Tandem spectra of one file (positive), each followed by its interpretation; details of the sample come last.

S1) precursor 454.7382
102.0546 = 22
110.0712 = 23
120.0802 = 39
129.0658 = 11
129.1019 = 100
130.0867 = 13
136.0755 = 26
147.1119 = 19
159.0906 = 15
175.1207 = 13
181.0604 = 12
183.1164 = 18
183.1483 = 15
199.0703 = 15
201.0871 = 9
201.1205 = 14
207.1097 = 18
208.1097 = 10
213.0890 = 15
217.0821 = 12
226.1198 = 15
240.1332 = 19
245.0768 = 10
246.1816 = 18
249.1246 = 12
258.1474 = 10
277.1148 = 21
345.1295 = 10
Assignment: By mass alone: 147.1119 C6H15N2O2+, 102.0546 C4H8NO2+. No confident formula. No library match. tR 3.0 min.

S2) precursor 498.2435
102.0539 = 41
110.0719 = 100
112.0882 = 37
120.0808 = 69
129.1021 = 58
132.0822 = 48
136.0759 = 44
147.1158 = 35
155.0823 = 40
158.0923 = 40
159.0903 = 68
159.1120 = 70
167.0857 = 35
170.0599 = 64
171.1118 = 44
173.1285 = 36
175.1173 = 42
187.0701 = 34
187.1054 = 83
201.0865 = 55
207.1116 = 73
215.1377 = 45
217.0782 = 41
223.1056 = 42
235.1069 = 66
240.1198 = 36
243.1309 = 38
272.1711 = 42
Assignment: By mass alone: 102.0539 C4H8NO2+. No confident formula. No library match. tR 3.0 min.

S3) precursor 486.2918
102.0562 = 10 C4H8NO2+
110.0715 = 21 C5H8N3+
120.0823 = 8
129.1020 = 12
136.0744 = 11
155.0801 = 7
157.0970 = 19 C7H13N2O2+
157.1335 = 7 C8H17N2O+
159.0755 = 11 C6H11N2O3+
167.0790 = 11
171.1113 = 11
175.1169 = 12
183.1148 = 7
185.0923 = 14 C8H13N2O3+
185.1283 = 16 C9H17N2O2+
197.1284 = 8 C10H17N2O2+
199.1809 = 8 C11H23N2O+
200.1399 = 13 C9H18N3O2+
201.1246 = 8 C9H17N2O3+
213.0910 = 8 C14H13O2+
215.1391 = 100 C10H19N2O3+
216.1411 = 17
227.1030 = 9 C10H15N2O4+
231.0962 = 8 C9H15N2O5+
244.1694 = 8 C16H22NO+
254.1480 = 7
272.1676 = 9
302.1716 = 19 C13H24N3O5+
Assignment: Ion C22H40N5O7+, likely [M+H]+ of C22H39N5O7; structure open. Class: Polypeptides. tR 3.0 min.

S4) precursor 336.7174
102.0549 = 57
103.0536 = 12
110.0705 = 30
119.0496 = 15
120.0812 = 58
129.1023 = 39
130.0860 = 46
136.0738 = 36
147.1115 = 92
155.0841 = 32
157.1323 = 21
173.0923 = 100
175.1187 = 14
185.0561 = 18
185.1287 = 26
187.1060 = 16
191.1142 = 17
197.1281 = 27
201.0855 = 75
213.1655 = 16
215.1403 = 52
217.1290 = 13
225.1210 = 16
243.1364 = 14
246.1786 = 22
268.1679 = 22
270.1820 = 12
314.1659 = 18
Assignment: By mass alone: 102.0549 C4H8NO2+. No confident formula. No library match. tR 3.1 min.

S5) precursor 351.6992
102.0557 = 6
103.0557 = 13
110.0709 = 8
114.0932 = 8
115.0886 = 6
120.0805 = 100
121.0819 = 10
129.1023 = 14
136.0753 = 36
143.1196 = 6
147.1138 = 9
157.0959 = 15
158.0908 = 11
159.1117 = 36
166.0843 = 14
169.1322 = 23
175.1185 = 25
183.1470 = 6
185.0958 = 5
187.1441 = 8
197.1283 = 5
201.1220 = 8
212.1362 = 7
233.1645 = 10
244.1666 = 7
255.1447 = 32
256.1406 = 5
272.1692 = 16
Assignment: By mass alone: 102.0557 C4H8NO2+. No confident formula. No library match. tR 3.1 min.

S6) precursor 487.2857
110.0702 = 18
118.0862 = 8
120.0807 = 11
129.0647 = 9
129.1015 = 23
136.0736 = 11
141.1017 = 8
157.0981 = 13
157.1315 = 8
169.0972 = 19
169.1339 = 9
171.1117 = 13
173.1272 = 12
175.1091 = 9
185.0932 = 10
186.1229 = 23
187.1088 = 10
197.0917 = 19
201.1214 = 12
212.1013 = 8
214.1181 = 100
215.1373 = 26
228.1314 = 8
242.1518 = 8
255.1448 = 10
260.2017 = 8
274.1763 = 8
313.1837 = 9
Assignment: By mass alone: 118.0862 C5H12NO2+. No confident formula. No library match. tR 3.1 min.

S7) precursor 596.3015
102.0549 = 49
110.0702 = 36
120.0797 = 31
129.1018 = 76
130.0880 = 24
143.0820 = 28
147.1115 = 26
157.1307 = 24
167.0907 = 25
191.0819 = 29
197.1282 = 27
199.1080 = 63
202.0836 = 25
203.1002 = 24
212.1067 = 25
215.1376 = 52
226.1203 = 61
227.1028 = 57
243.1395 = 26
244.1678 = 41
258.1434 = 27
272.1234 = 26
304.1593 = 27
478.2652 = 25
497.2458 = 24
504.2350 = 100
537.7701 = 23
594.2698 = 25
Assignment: By mass alone: 147.1115 C6H15N2O2+, 102.0549 C4H8NO2+. No confident formula. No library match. tR 3.1 min.

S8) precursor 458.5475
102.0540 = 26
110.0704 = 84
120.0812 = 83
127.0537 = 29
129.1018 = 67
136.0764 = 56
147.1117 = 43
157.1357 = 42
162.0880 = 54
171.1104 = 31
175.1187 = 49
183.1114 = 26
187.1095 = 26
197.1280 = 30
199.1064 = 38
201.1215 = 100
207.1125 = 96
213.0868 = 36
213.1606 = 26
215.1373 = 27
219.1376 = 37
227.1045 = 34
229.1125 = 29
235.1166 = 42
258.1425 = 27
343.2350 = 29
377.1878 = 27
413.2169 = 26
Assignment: By mass alone: 147.1117 C6H15N2O2+, 102.0540 C4H8NO2+. No confident formula. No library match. tR 3.1 min.

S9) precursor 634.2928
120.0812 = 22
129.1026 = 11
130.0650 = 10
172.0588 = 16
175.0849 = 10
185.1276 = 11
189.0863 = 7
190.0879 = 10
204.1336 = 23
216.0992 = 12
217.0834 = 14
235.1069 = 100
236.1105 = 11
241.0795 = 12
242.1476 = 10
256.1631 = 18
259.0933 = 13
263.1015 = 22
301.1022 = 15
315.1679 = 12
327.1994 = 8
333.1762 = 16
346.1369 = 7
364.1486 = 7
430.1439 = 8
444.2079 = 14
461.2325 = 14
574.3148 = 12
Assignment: By mass alone: 130.0650 C9H8N+. No confident formula. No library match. tR 3.2 min.

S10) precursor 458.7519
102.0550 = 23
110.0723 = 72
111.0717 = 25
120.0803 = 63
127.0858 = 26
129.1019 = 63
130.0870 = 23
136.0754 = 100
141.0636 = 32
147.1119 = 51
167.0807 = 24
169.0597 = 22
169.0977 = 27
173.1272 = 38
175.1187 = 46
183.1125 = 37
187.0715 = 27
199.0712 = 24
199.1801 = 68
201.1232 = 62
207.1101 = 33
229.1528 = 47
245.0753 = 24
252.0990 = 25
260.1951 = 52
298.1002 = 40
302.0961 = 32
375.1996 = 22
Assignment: By mass alone: 147.1119 C6H15N2O2+, 102.0550 C4H8NO2+. No confident formula. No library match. tR 3.2 min.

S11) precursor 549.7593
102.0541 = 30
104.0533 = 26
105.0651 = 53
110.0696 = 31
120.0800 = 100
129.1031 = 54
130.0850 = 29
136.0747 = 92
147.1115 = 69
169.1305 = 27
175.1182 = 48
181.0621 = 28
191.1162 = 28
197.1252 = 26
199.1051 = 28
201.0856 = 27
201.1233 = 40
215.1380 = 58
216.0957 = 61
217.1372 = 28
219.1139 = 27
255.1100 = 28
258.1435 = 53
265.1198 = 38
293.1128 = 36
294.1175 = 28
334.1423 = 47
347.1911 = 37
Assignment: By mass alone: 147.1115 C6H15N2O2+, 105.0651 C3H9N2O2+, 102.0541 C4H8NO2+. No confident formula. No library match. tR 3.3 min.

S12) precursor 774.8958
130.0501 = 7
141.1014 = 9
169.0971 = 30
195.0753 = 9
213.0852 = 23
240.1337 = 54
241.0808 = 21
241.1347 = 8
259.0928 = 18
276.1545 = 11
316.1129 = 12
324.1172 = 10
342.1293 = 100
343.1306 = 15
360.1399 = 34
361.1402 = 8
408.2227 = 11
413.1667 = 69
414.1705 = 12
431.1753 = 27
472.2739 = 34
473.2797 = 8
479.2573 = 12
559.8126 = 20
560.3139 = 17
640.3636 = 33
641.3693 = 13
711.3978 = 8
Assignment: By mass alone: 130.0501 C5H8NO3+. No confident formula. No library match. tR 3.3 min.

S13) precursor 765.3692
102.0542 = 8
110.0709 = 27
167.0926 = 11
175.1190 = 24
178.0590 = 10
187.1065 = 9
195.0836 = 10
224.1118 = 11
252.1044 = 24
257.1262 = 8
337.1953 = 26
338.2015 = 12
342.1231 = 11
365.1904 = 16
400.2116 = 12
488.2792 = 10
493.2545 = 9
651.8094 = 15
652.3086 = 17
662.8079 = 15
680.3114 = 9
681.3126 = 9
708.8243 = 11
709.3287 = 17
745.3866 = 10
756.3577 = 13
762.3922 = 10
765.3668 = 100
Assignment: By mass alone: 102.0542 C4H8NO2+. No confident formula. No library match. tR 3.3 min.

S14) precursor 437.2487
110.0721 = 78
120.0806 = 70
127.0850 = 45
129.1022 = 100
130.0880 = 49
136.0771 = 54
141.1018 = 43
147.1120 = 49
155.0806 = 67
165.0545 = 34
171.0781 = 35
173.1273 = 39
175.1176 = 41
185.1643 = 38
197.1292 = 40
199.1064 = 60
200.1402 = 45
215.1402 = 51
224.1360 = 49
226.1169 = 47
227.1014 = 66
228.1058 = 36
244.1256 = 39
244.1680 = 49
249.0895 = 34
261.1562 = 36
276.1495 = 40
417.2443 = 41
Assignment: Precursor loses HF to 417.2443. By mass alone: 147.1120 C6H15N2O2+. No confident formula. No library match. tR 3.3 min.

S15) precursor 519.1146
110.0714 = 35 C5H8N3+
115.0853 = 15 C5H11N2O+
120.0799 = 47
127.0858 = 16 C6H11N2O+
129.1016 = 20
136.0751 = 27 C8H10NO+
147.1107 = 20
155.0812 = 19 C7H11N2O2+
159.0778 = 21
169.1340 = 17 C9H17N2O+
173.1280 = 34 C8H17N2O2+
175.1180 = 18 C6H15N4O2+
185.1293 = 25
187.1062 = 19
189.0884 = 24
197.1284 = 14
199.0698 = 16
201.1213 = 35
203.1035 = 24
235.1078 = 15
244.0919 = 18
244.1652 = 33
304.0713 = 59
315.0605 = 16
338.0936 = 19
387.1076 = 24
475.1223 = 100 C19H24N4NaO7S+
476.1304 = 42
Assignment: Ion C20H24N4NaO9S+, likely [M+Na]+ of C20H24N4O9S; structure open. Class: Carboxylic acids and derivatives. This ion alone may not settle the call. tR 3.4 min.

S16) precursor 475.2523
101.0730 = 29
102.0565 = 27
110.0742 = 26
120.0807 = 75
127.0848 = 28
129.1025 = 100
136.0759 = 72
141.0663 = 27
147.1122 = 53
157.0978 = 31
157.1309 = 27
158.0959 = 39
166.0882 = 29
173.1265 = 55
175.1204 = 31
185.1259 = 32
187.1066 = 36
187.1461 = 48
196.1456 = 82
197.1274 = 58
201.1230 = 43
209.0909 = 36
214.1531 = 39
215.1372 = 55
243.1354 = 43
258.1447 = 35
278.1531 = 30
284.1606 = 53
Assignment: No confident formula. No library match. tR 3.4 min.

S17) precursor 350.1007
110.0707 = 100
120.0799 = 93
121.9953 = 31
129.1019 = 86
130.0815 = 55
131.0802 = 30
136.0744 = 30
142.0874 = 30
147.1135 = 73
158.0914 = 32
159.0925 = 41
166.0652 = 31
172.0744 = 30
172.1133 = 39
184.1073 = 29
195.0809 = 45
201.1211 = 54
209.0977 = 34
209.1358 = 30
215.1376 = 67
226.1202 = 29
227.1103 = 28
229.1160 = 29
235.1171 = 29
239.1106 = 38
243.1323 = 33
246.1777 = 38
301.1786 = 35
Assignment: By mass alone: 142.0874 C7H12NO2+, 131.0802 C5H11N2O2+. Candidate ion formulas, none certain: C12H20N3O7S+ (86% of fragment height). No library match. tR 3.4 min.

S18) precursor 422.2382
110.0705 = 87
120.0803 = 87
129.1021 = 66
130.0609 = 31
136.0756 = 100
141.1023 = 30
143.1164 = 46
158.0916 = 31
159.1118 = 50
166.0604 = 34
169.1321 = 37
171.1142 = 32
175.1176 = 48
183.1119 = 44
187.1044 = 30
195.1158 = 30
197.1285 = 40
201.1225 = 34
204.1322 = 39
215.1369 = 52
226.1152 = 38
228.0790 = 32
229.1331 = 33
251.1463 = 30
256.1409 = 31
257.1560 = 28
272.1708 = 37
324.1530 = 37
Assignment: No confident formula. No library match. tR 3.4 min.

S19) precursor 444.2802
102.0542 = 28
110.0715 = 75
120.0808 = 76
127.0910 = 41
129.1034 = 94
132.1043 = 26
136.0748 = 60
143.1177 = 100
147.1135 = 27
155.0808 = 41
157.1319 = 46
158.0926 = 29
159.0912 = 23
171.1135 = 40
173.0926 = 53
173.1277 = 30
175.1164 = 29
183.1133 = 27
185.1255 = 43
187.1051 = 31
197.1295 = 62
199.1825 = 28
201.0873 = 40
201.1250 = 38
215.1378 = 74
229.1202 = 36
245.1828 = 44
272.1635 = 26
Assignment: By mass alone: 102.0542 C4H8NO2+. No confident formula. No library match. tR 3.5 min.

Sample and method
Organism or sample type: Mus musculus
Instrument: maXis
Preparation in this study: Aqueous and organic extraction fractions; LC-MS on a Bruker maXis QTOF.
Sample: extract: aqueous
Study: Mouse dataset
Repository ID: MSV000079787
